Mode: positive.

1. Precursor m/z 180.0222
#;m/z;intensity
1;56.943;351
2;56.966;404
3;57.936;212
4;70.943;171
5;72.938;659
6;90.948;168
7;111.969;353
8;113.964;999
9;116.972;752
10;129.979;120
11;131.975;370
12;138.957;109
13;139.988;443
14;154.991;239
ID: Reads as inorganic or metal-containing ion. RT = 15.7 min

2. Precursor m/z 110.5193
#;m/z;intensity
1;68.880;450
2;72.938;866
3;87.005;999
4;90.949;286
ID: Reads as inorganic or metal-containing ion. RT = 15.9 min

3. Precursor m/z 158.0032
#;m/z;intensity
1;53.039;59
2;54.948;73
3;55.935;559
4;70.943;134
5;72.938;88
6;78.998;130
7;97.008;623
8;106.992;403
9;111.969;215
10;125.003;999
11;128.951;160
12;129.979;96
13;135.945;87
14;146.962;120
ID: Unassigned. RT = 17.0 min

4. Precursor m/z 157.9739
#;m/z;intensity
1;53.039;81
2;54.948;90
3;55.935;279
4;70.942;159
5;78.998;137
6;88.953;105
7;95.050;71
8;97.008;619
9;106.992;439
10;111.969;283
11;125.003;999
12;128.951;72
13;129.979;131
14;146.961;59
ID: Mass differences fit CO to 129.979, CH2O2 to 111.969. RT = 17.6 min

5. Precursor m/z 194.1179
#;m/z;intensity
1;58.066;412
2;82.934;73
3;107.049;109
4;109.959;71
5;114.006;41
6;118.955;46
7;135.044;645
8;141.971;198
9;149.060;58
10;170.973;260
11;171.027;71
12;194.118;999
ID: Best ion formula, uncertain: C11H16NO2+. This spectrum alone may not be enough to confirm it. RT = 18.0 min.
Peaks:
  m/z 194.118 precursor
  m/z 149.060 C9H9O2+
  m/z 135.044 C8H7O2+
  m/z 107.049 C7H7O+
  m/z 58.066 C3H8N+

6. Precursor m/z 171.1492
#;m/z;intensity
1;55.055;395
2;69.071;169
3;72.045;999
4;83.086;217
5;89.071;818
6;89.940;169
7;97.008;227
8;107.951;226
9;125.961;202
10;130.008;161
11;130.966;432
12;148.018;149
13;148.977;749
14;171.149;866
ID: Tentatively 3-Cyclohexyl-1,1-dimethylurea, CN(C)C(=O)NC1CCCCC1 (C9H18N2O, [M+H]+). RT = 18.0 min.
Possible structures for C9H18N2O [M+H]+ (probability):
  3-Cyclohexyl-1,1-dimethylurea, CN(C)C(=O)NC1CCCCC1 (58%)
  something else (42%)
Peaks:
  m/z 171.149 precursor
  m/z 89.071 C3H9N2O+
  m/z 83.086 C6H11+
  m/z 72.045 C3H6NO+
  m/z 69.071 C5H9+
  m/z 55.055 C4H7+

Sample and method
Mass spectrometer: Q Exactive
This injection: run type: pooled QC
Title: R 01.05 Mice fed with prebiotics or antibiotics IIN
